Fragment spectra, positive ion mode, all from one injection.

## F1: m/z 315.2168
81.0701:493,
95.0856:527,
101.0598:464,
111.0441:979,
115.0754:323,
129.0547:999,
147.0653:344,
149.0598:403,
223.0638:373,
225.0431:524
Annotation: Fragments: 149.0598 C9H9O2+, 129.0547 C6H9O3+, 111.0441 C6H7O2+, 101.0598 C5H9O2+, 95.0856 C7H11+, 81.0701 C6H9+. Ion C17H31O5+, likely [M+H]+ of C17H30O5; structure open. It comes off at 10.0 min.

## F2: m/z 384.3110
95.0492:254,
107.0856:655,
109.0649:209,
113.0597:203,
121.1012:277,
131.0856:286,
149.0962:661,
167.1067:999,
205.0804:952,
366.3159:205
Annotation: Main product ions: 167.1067 C10H15O2+, 149.0962 C10H13O+. Ion formula probably C22H42NO4+. It comes off at 10.2 min.

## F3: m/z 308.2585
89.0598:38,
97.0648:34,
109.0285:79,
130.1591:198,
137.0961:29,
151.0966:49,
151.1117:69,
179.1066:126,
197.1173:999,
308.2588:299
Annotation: Ion formula probably C19H34NO2+. A better scan would help confirm this. Much of the strong signal is not assigned to this ion. It comes off at 10.2 min.

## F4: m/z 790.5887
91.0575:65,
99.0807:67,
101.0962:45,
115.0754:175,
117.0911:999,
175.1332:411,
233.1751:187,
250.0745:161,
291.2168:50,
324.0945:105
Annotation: Assigned ions: 291.2168 C15H31O5+, 233.1751 C12H25O4+, 175.1332 C9H19O3+, 117.0911 C6H13O2+, 115.0754 C6H11O2+, 99.0807 C6H11O+. Likely CC(O)COC(C)COC(C)COC(C)COC(C)COC(C)COC(C)COC(C)COC(C)COC(C)COC(C)COC(C)COC(C)CO (C39H80O14, [M+NH4]+). Likely class: Organooxygen compounds. It comes off at 10.2 min.
Possible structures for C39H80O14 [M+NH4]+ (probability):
CC(O)COC(C)COC(C)COC(C)COC(C)COC(C)COC(C)COC(C)COC(C)COC(C)COC(C)COC(C)COC(C)CO (0.73)
none of these (0.27)

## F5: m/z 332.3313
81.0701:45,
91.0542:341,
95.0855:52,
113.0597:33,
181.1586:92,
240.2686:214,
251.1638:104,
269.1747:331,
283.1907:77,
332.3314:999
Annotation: Fragments: 240.2686 C16H34N+, 91.0542 C7H7+. [M]+ of C23H42N; probably Benzyl-dimethyl-tetradecylammonium, CCCCCCCCCCCCCC[N+](C)(C)Cc1ccccc1 or a near isomer. It comes off at 10.2 min.
Possible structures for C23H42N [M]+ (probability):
Benzyl-dimethyl-tetradecylammonium, CCCCCCCCCCCCCC[N+](C)(C)Cc1ccccc1 (0.18)
none of these (0.82)

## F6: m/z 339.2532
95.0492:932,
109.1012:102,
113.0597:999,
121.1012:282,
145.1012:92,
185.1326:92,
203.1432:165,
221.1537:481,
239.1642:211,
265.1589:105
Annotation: Fragment formulas: 239.1642 C14H23O3+, 221.1537 C14H21O2+, 185.1326 C14H17+, 113.0597 C6H9O2+, 109.1012 C8H13+, 95.0492 C6H7O+. Ion C20H35O4+, likely [M+H]+ of C20H34O4; structure open. It comes off at 10.2 min.

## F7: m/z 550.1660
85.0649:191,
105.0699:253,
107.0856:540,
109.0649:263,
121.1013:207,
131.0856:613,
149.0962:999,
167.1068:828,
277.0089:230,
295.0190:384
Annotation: Fragments with one fitting formula: 167.1068 C10H15O2+, 149.0962 C10H13O+, 131.0856 C10H11+. No confident formula. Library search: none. It comes off at 10.2 min.

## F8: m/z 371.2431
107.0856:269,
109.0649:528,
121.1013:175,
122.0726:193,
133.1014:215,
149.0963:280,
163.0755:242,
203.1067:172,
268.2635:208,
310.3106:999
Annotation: Fragment formulas: 163.0755 C10H11O2+, 149.0963 C10H13O+, 109.0649 C7H9O+, 107.0856 C8H11+. Ion C20H35O6+, likely [M+H]+ of C20H34O6; structure open. It comes off at 10.2 min.

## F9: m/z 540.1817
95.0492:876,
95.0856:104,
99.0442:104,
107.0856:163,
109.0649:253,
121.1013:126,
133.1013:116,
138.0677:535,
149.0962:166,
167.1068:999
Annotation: Fragments with one fitting formula: 167.1068 C10H15O2+, 109.0649 C7H9O+, 95.0492 C6H7O+. Tentative formulas, best first: C35H26NO5+ (score 0.17, explains 97%). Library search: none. It comes off at 10.3 min.

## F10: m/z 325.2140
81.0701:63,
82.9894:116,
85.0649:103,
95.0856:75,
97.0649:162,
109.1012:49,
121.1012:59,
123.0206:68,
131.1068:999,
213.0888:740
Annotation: Fragment formulas: 213.0888 C7H18O5P+, 131.1068 C7H15O2+, 97.0649 C6H9O+. Ion formula probably C15H34O5P+. It comes off at 10.2 min.

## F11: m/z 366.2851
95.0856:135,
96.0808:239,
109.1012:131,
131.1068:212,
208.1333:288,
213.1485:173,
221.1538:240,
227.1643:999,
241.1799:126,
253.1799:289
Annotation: Ion formula probably C18H40NO6+. A better scan would help confirm this. It comes off at 10.3 min.

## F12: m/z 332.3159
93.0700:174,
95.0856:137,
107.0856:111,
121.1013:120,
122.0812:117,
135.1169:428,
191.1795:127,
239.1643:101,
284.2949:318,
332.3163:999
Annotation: Ion formula probably C19H42NO3+. A better scan would help confirm this. It comes off at 9.8 min.

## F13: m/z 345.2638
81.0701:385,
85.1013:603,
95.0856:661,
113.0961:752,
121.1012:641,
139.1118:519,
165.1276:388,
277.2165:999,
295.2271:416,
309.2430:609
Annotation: Neutral losses: 2 H2O to 309.2430. Fragment formulas: 309.2430 C19H33O3+, 277.2165 C18H29O2+, 113.0961 C7H13O+, 95.0856 C7H11+. A weak lead: FA 18:1;O3 methyl ester, C19H36O5, [M+H]+. It comes off at 10.2 min.

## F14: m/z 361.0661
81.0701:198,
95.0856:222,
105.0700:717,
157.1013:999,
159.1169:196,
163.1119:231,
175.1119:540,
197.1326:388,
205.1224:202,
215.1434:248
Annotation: Fragments with one fitting formula: 157.1013 C12H13+, 105.0700 C8H9+, 95.0856 C7H11+. Tentative formulas, best first: C16H18BrN4O+ (score 0.32, explains 87%); C19H18ClO3S+ (score 0.23, explains 91%). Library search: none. It comes off at 9.9 min.

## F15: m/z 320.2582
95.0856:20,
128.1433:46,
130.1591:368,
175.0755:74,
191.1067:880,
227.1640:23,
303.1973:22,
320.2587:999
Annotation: Ion formula probably C20H34NO2+. A better scan would help confirm this. It comes off at 10.2 min.

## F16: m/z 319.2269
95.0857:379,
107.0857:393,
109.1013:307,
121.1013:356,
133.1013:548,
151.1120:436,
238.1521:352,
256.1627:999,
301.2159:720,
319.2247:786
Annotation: Neutral losses: H2O to 301.2159. Fragments with one fitting formula: 151.1120 C10H15O+, 107.0857 C8H11+, 95.0857 C7H11+. No confident formula. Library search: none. It comes off at 10.1 min.

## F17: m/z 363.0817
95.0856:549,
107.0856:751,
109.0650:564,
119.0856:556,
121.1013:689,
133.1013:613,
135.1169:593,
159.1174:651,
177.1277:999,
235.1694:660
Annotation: Fragments with one fitting formula: 159.1174 C12H15+, 135.1169 C10H15+, 107.0856 C8H11+. Tentative formulas, best first: C16H20BrN4O+ (score 0.16, explains 90%). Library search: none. It comes off at 9.9 min.

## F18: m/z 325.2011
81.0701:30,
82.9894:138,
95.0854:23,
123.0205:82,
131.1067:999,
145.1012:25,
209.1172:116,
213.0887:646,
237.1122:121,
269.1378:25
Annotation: Ion C18H29O5+, likely [M+H]+ of C18H28O5; structure open. A better scan would help confirm this. It comes off at 10.2 min.

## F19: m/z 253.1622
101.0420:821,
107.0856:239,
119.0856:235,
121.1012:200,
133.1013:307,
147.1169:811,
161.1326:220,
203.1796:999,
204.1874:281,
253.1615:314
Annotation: Assigned ions: 203.1796 C15H23+, 147.1169 C11H15+, 101.0420 C5H9S+. Ion formula probably C15H25OS+. It comes off at 9.9 min.

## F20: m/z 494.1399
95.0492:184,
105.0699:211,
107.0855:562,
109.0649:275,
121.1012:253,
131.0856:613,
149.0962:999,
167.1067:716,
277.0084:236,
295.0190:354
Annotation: Fragments with one fitting formula: 167.1067 C10H15O2+, 149.0962 C10H13O+, 131.0856 C10H11+. No confident formula. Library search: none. It comes off at 10.2 min.

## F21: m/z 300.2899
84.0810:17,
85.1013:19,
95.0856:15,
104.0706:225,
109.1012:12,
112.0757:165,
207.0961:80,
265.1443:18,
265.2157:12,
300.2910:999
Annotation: Ion C18H38NO2+, likely [M+H]+ of C18H37NO2; structure open. It comes off at 9.9 min.

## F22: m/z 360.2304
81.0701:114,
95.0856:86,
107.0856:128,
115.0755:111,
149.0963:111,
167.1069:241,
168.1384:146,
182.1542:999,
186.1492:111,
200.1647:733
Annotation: Fragments with one fitting formula: 168.1384 C10H18NO+, 167.1069 C10H15O2+, 107.0856 C8H11+. Tentative formulas, best first: C18H35NO4P+ (score 0.20, explains 97%). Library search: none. It comes off at 10.0 min.

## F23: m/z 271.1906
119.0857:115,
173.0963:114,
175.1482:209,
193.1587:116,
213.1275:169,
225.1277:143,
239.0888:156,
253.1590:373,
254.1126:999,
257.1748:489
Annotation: The ion is C15H27O4+. A better scan would help confirm this. It comes off at 10.0 min.

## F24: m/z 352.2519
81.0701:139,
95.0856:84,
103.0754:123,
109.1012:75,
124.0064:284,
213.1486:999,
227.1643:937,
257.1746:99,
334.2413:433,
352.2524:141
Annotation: Neutral losses: H2O to 334.2413. Assigned ions: 334.2413 C17H36NO3S+, 124.0064 C2H6NO3S+, 81.0701 C6H9+. Ion C17H38NO4S+, likely [M+H]+ of C17H37NO4S; structure open. Much of the strong signal is not assigned to this ion. It comes off at 9.9 min.

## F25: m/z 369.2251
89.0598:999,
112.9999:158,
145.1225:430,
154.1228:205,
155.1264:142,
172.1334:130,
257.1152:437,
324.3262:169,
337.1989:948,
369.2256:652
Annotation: Neutral losses: CH4O to 337.1989. Ion formula probably C18H34NaO6+. A better scan would help confirm this. It comes off at 10.0 min.

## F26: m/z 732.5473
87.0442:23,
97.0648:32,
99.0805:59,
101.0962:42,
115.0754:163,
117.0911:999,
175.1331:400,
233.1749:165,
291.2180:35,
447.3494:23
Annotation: Main product ions: 233.1749 C12H25O4+, 175.1331 C9H19O3+, 117.0911 C6H13O2+, 115.0754 C6H11O2+. Tentatively PPG (12), CC(O)COC(C)COC(C)COC(C)COC(C)COC(C)COC(C)COC(C)COC(C)COC(C)COC(C)COC(C)CO (C36H74O13, [M+NH4]+). Likely class: Organooxygen compounds. It comes off at 9.9 min.
Possible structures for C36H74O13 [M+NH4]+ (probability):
PPG (12), CC(O)COC(C)COC(C)COC(C)COC(C)COC(C)COC(C)COC(C)COC(C)COC(C)COC(C)COC(C)CO (0.68)
OCCCOCCCOCCCOCCCOCCCOCCCOCCCOCCCOCCCOCCCOCCCOCCCO (0.05)
none of these (0.27)

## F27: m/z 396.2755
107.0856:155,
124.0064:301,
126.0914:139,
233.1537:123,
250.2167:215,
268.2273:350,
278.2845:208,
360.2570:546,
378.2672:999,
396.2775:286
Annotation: Neutral losses: C6H10O4 to 250.2167. Ion formula probably C22H38NO5+. A better scan would help confirm this. It comes off at 10.0 min.

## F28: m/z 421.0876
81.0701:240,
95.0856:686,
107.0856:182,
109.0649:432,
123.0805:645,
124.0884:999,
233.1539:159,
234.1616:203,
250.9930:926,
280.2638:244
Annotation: Tentative formulas, best first: C18H17N2O10+ (score 0.65, explains 83%). If right, neutral C18H16N2O10, [M+H]+. Under C18H17N2O10+: assigned ions: 109.0649 C7H9O+, 95.0856 C7H11+. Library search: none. It comes off at 10.0 min.

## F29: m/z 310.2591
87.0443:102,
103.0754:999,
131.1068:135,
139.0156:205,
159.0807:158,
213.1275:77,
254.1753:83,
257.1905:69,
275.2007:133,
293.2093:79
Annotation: Fragments with one fitting formula: 103.0754 C5H11O2+, 87.0443 C4H7O2+. No confident formula. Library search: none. It comes off at 10.0 min.

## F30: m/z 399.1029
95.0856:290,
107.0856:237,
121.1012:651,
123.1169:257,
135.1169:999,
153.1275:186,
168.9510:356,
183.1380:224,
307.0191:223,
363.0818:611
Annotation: Neutral losses: 2 H2O to 363.0818. Fragments with one fitting formula: 135.1169 C10H15+, 123.1169 C9H15+, 95.0856 C7H11+. Tentative formulas, best first: C16H19N2O10+ (score 0.50, explains 89%); C23H20NaO3S+ (score 0.13, explains 89%). If right, neutral C16H18N2O10, [M+H]+. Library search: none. It comes off at 9.9 min.

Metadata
Source given for the study: environmental samples
Mass spectrometer: Q Exactive
Study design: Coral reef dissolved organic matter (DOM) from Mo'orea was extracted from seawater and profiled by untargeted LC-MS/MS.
Setting: coral reef, Mo'orea
Material: seawater DOM (PPL extract)
Method: Q Exactive LC-MS/MS, PPL extract
Data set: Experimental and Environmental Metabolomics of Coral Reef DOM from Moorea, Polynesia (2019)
